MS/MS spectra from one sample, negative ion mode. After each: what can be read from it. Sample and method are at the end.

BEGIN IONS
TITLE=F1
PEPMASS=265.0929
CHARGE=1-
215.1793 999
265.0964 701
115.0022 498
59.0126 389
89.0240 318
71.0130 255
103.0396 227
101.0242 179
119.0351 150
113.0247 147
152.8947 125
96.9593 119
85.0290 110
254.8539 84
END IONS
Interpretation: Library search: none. Formula: undetermined. Neutral losses: C6H10O4 to 119.0351, C6H10O5 to 103.0396, C6H12O6 to 85.0290. RT = 1.9 min Energy setting: 40.

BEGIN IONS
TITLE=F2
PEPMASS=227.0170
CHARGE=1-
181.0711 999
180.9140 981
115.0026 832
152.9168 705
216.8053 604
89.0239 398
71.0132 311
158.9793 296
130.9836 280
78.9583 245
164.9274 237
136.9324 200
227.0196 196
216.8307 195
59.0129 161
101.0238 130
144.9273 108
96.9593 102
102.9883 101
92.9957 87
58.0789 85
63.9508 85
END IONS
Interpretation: The ion is C7H8NaO7-. This ion alone may not settle the call. Some main peaks are unassigned, so the spectrum may be mixed. The spectrum may be mixed. RT = 1.9 min Energy setting: 40.

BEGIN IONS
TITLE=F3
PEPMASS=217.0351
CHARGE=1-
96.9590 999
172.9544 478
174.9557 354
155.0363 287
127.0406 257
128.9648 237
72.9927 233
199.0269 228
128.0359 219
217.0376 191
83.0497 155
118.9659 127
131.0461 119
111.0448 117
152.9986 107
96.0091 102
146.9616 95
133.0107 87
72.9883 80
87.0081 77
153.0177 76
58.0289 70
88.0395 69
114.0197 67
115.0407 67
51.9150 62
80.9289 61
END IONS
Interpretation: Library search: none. Formula: undetermined. The spectrum may be mixed. RT = 1.9 min Energy setting: 40.

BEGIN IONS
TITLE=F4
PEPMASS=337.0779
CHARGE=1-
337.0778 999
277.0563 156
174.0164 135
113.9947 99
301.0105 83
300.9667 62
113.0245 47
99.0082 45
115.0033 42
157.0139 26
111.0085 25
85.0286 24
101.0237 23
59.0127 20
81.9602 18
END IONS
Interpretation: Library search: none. Formula: undetermined. Neutral losses: C6H12O6 to 157.0139. RT = 1.9 min Energy setting: 40.

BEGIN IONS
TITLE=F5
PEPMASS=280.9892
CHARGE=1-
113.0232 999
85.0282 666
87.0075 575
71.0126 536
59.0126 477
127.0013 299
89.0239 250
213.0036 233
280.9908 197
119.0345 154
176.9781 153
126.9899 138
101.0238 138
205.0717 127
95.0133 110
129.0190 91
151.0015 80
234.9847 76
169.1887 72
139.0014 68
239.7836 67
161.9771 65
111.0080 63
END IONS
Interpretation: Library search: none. Formula: undetermined. The spectrum may be mixed. RT = 1.9 min Energy setting: 40.

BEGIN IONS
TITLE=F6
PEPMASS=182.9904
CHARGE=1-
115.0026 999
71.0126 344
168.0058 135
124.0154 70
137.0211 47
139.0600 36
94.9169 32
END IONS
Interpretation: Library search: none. Formula: undetermined. RT = 1.9 min Energy setting: 40.

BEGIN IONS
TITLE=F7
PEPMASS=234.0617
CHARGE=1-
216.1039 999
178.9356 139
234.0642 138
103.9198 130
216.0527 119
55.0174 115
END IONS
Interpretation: Tentative composition C8H12NO7-. This scan alone may not settle the call. Some main peaks are unassigned, so the spectrum may be mixed. The spectrum may be mixed. RT = 2.0 min Energy setting: 40.

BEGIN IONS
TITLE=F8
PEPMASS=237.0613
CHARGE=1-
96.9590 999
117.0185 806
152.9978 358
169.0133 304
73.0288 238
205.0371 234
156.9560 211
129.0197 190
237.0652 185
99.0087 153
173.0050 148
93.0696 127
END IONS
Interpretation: Tentative composition C8H13O8-. This ion alone may not settle the call. The spectrum may be mixed. RT = 2.0 min Energy setting: 40.

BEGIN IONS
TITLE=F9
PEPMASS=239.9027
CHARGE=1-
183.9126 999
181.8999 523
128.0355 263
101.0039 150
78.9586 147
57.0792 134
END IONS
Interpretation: Likely inorganic or metal-containing ion. Estimated probability 0.80. RT = 1.9 min Energy setting: 40.

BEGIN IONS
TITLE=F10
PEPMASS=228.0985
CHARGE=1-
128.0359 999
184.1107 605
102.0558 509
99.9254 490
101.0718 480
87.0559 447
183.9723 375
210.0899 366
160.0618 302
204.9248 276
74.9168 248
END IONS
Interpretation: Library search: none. Formula: undetermined. RT = 1.9 min Energy setting: 40.

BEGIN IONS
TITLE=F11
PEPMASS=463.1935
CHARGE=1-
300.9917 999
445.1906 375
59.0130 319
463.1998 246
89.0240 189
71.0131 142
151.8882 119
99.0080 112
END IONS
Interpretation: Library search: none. Formula: undetermined. RT = 1.9 min Energy setting: 40.

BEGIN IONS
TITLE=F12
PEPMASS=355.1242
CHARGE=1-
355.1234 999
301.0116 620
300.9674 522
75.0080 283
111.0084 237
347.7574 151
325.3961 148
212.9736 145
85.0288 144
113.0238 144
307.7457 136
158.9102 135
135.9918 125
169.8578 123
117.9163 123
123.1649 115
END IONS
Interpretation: Tentative composition C13H23O11-. This ion alone may not settle the call. RT = 1.9 min Energy setting: 40.

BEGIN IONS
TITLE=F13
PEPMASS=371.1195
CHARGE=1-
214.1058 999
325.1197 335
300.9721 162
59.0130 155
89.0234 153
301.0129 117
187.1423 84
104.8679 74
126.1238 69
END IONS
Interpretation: The ion is C13H23O12-. This scan alone may not settle the call. RT = 1.8 min Energy setting: 40.

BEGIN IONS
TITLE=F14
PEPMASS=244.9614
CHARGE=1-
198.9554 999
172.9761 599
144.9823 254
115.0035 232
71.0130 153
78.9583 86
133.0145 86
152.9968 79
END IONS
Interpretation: Likely inorganic or metal-containing ion. Estimated probability 0.80. RT = 1.9 min Energy setting: 40.

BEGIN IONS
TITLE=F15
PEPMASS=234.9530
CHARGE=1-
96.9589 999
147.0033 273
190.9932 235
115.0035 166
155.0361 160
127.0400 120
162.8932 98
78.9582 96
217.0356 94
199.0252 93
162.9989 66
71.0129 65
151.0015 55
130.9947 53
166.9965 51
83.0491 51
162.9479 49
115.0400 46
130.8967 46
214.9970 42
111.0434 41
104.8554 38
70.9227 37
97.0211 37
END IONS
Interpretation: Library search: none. Formula: undetermined. The spectrum may be mixed. RT = 1.9 min Energy setting: 40.

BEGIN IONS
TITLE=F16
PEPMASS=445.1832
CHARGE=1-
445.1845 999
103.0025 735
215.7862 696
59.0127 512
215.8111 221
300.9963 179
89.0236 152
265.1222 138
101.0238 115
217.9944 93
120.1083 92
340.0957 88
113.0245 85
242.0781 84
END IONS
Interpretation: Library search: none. Formula: undetermined. The spectrum may be mixed. RT = 1.8 min Energy setting: 40.

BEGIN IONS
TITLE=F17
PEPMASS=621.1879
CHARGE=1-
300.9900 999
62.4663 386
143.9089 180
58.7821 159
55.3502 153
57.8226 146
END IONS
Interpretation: Tentative composition C22H37O20-. This ion alone may not settle the call. Some main peaks are unassigned, so the spectrum may be mixed. RT = 2.0 min Energy setting: 40.

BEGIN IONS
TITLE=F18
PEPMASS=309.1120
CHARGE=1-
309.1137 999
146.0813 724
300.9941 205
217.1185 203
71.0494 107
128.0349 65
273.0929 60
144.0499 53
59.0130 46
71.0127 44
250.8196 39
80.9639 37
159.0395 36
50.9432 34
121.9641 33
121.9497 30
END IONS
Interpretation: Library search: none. Formula candidates: C11H21N2O6S- 0.70. If right, neutral C11H22N2O6S, [M-H]-. Assuming C11H21N2O6S-: assigned ions: 217.1185 C9H17N2O4-, 159.0395 C5H7N2O4-, 146.0813 C6H12NO3-, 128.0349 C5H6NO3-, 80.9639 HO3S-, 71.0494 C4H7O-, 71.0127 C3H3O2-, 59.0130 C2H3O2-. RT = 1.9 min Energy setting: 40.

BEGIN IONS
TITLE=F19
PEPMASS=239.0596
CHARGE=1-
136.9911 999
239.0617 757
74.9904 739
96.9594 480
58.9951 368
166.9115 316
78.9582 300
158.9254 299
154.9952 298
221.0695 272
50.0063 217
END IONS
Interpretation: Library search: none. Formula: undetermined. Neutral losses: C6H12O6 to 58.9951. RT = 2.0 min Energy setting: 40.

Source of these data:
Source: Triticum aestivum
Mass spectrometer: Thermo Q Exactive HF-X Orbitrap
Strain: Zhengmai 7698
Material: grain
Extract: 80% methanol
Method: negative polarity, C18
Sample: cultivar: ZM7698; chromatography: Reversed phase; Thermo Hypersil GOLD C18 (100 x 2.1mm, 1.9um)
Dataset: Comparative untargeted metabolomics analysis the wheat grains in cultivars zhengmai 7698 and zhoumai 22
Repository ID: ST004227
